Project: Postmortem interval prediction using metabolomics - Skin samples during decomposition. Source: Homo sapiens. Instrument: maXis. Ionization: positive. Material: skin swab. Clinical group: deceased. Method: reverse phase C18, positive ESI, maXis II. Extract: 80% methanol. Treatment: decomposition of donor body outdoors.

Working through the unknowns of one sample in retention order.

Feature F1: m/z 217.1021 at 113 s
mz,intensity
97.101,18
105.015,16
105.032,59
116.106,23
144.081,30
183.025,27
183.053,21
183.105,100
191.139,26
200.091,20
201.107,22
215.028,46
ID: Small ions: 97.101 C7H13+.

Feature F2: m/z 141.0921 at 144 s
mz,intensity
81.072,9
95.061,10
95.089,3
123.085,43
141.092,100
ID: Composition C8H13O2+; not identified further. A better scan would help confirm this.

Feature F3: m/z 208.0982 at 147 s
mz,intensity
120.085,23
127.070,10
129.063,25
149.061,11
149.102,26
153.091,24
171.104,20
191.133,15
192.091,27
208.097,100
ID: Tentative composition C11H14NO3+. A better scan would help confirm this.

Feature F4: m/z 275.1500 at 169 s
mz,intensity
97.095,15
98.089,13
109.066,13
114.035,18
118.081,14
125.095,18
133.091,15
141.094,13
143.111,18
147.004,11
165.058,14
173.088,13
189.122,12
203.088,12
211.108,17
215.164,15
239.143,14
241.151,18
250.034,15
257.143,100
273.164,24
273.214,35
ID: Small ions: 109.066 C7H9O+.

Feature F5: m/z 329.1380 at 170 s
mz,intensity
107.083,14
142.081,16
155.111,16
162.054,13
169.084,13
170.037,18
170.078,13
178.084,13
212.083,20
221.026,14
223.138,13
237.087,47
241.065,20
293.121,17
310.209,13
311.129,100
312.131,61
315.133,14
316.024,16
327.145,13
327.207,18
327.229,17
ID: Tentative composition C19H21O5+. A better scan would help confirm this. Some main peaks are unassigned, so the spectrum may be mixed.

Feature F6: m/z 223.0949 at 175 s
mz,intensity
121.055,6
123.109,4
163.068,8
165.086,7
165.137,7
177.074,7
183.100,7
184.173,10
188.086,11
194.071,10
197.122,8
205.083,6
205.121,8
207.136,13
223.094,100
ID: Tentative composition C10H16NaO4+. This ion alone may not settle the call.

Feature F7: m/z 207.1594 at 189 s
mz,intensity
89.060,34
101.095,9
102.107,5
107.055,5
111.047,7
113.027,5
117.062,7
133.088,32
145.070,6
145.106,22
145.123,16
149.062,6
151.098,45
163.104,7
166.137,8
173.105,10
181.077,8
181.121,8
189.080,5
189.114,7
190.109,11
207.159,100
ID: Losses from the precursor: C4H8 to 151.098. Small ions: 89.060 C4H9O2+.

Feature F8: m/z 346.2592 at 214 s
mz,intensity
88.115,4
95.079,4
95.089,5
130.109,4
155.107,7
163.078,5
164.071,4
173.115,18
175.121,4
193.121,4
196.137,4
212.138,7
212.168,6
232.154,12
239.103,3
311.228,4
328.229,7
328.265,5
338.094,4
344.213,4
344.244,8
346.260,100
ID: Tentative composition C18H36NO5+. A better scan would help confirm this.
